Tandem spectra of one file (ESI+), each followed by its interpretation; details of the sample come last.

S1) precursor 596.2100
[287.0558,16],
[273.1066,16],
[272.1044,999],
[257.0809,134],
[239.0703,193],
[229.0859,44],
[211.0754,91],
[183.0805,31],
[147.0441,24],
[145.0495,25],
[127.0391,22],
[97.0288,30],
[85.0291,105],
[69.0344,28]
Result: Losses from the precursor: C12H20O10 to 272.1044. Small ions: 85.0291 C4H5O2+. Candidate ion formulas, none certain: C24H39NO14P+ (score 0.35, explains 94%); C29H35NNaO11+ (score 0.15, explains 94%). Collision energy 27.5.

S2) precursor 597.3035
[337.2739,999] C21H37O3+,
[109.1018,75] C8H13+,
[109.0290,97] C6H5O2+,
[98.9847,258] H4O4P+,
[95.0861,196] C7H11+,
[93.0704,103] C7H9+,
[91.0547,78] C7H7+,
[83.0862,79] C6H11+,
[81.0705,299] C6H9+,
[81.0344,96] C5H5O+,
[79.0550,85] C6H7+,
[69.0707,144] C5H9+,
[67.0551,272] C5H7+,
[55.0551,126] C4H7+
Result: A weak lead: LPI 18:2, C27H49O12P, [M+H]+. Collision energy 27.5.

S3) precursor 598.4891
[581.4610,57],
[371.2276,55] C16H35O9+,
[299.2941,63],
[177.1123,196],
[133.0861,559],
[117.0915,63] C6H13O2+,
[97.1016,61] C7H13+,
[89.0603,999],
[87.0447,70] C4H7O2+,
[85.1019,203] C6H13+,
[83.0863,64] C6H11+,
[73.0656,68] C4H9O+,
[71.0863,306] C5H11+,
[57.0708,343] C4H9+
Result: Tentatively CCCCCCCCCCCCCCCOCCOCCOCCOCCOCCOCCOCCOCCO or a related isomer (C31H64O9, [M+NH4]+). Class: Organooxygen compounds. Collision energy 27.5.
Candidates for C31H64O9 [M+NH4]+, with the chance of each: CCCCCCCCCCCCCCCOCCOCCOCCOCCOCCOCCOCCOCCO, p=0.64; not listed, p=0.36

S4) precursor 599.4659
[599.4678,999] C38H63O5+ (precursor),
[133.1014,315] C10H13+,
[121.1015,341] C9H13+,
[119.0859,390] C9H11+,
[109.1016,373] C8H13+,
[107.0860,458] C8H11+,
[105.0704,400] C8H9+,
[95.0861,761] C7H11+,
[93.0705,544] C7H9+,
[91.0549,312] C7H7+,
[81.0706,854] C6H9+,
[79.0550,410] C6H7+,
[69.0707,274] C5H9+,
[67.0551,760] C5H7+
Result: Tentative composition C38H63O5+. Collision energy 27.5.

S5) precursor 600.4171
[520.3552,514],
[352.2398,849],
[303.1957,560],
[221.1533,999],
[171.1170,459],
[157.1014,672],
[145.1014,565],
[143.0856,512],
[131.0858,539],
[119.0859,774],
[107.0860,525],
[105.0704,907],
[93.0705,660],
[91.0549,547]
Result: Small ions: 171.1170 C13H15+, 157.1014 C12H13+, 145.1014 C11H13+, 143.0856 C11H11+, 131.0858 C10H11+, 119.0859 C9H11+, 107.0860 C8H11+, 105.0704 C8H9+, 93.0705 C7H9+, 91.0549 C7H7+. Collision energy 27.5.

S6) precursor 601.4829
[601.4828,999] C36H66NaO5+ (precursor),
[133.1015,232] C10H13+,
[119.0858,291] C9H11+,
[109.1015,230] C8H13+,
[107.0860,353] C8H11+,
[105.0704,262] C8H9+,
[95.0861,508] C7H11+,
[93.0705,417] C7H9+,
[91.0548,219] C7H7+,
[81.0706,543] C6H9+,
[79.0550,291] C6H7+,
[69.0707,345] C5H9+,
[67.0551,414] C5H7+,
[55.0552,261] C4H7+
Result: Tentative composition C36H66NaO5+. Collision energy 27.5.

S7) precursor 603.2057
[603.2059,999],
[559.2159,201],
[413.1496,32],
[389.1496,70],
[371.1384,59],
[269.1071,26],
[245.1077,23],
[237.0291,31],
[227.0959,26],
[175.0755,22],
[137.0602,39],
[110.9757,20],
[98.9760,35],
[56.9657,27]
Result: Losses from the precursor: CO2 to 559.2159. Small ions: 137.0602 C8H9O2+. Collision energy 27.5.

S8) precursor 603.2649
[209.1538,999] C13H21O2+,
[191.1433,85] C13H19O+,
[165.1277,279] C11H17O+,
[151.1120,149] C10H15O+,
[137.0963,89] C9H13O+,
[127.0392,109] C6H7O3+,
[121.1015,87] C9H13+,
[107.0860,56] C8H11+,
[105.0187,62] C3H5O4+,
[87.0081,57] C3H3O3+,
[85.0291,205] C4H5O2+,
[81.0343,83] C5H5O+,
[71.0500,66] C4H7O+,
[69.0343,127] C4H5O+
Result: Tentative composition C28H43O14+. Collision energy 27.5.

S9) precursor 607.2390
[353.1383,238] C21H21O5+,
[352.1307,168] C21H20O5+•,
[341.1385,528] C20H21O5+,
[340.1308,211] C20H20O5+•,
[326.1150,159] C19H18O5+•,
[321.1125,195] C20H17O4+,
[309.1128,155] C19H17O4+,
[199.0758,155] C13H11O2+,
[187.0756,272] C12H11O2+,
[175.0757,345] C11H11O2+,
[167.0705,999] C9H11O3+,
[161.0598,146] C10H9O2+,
[107.0496,121] C7H7O+,
[85.0291,186] C4H5O2+
Result: Tentatively Woorenoside II, COc1cc(C2Oc3c(OC)cc(C=CCOC4OC(CO)C(O)C(O)C4O)cc3C2COC(C)=O)cc(OC)c1OC or a related isomer (C30H38O13, [M+H]+). Class: 2-arylbenzofuran flavonoids. Collision energy 27.5.

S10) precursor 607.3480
[607.3481,850] C33H51O10+ (precursor),
[195.1380,216] C12H19O2+,
[149.1328,265] C11H17+,
[107.0861,332] C8H11+,
[105.0703,229] C8H9+,
[95.0862,265] C7H11+,
[93.0705,613] C7H9+,
[91.0549,410] C7H7+,
[81.0706,999] C6H9+,
[81.0343,728] C5H5O+,
[79.0550,482] C6H7+,
[69.0707,233] C5H9+,
[67.0551,725] C5H7+,
[55.0552,209] C4H7+
Result: Tentative composition C33H51O10+. Collision energy 27.5.

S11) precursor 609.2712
[609.2709,999] C35H37N4O6+ (precursor),
[591.2604,337] C35H35N4O5+ (loss of H2O),
[531.2399,152] C33H31N4O3+ (loss of C2H6O3),
[275.2003,99] C16H25N3O+•,
[145.1012,117] C11H13+,
[131.0857,92] C10H11+,
[107.0860,99] C8H11+,
[105.0704,126] C8H9+,
[95.0861,124] C7H11+,
[93.0705,175] C7H9+,
[91.0548,133] C7H7+,
[81.0706,179] C6H9+,
[79.0549,162] C6H7+,
[67.0551,181] C5H7+
Result: Tentative composition C35H37N4O6+. Collision energy 27.5.

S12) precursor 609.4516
[609.4519,999] C39H61O5+ (precursor),
[275.2009,719] C18H27O2+,
[219.1746,579] C15H23O+,
[133.1014,419] C10H13+,
[131.0858,399] C10H11+,
[119.0860,579] C9H11+,
[107.0860,409] C8H11+,
[105.0704,773] C8H9+,
[95.0862,607] C7H11+,
[93.0705,830] C7H9+,
[91.0548,875] C7H7+,
[81.0706,937] C6H9+,
[79.0550,866] C6H7+,
[67.0551,853] C5H7+
Result: Tentative composition C39H61O5+. Collision energy 27.5.

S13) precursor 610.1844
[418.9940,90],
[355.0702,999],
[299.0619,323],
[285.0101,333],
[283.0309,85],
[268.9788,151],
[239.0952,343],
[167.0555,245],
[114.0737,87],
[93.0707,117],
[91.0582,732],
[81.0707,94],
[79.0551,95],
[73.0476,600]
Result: Likely siloxane background ion. Collision energy 27.5.

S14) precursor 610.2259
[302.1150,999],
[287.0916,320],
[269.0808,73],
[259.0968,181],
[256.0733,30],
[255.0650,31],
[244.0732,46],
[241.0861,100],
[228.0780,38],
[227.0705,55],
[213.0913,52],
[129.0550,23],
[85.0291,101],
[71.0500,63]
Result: Candidate ion formulas, none certain: C25H41NO14P+ (score 0.75, explains 90%). Assuming C25H41NO14P+: main product ions: 287.0916 C16H15O5+, 269.0808 C16H13O4+, 259.0968 C15H15O4+, 244.0732 C10H15NO4P+, 241.0861 C15H13O3+, 227.0705 C14H11O3+, 213.0913 C14H13O2+, 85.0291 C4H5O2+, 71.0500 C4H7O+. Collision energy 27.5.

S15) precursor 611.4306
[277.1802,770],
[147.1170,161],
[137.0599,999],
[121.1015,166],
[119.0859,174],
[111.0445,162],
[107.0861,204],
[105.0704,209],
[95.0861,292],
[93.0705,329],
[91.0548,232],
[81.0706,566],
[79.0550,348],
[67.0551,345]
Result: Small ions: 147.1170 C11H15+, 121.1015 C9H13+, 119.0859 C9H11+, 111.0445 C6H7O2+, 107.0861 C8H11+, 105.0704 C8H9+, 95.0861 C7H11+, 93.0705 C7H9+, 91.0548 C7H7+. Collision energy 27.5.

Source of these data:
Study organism: Arundina graminifolia
Mass spectrometer: Q Exactive
Study: Reference metabolome of Arundina graminifolia, several tissues, redundant spectra removed
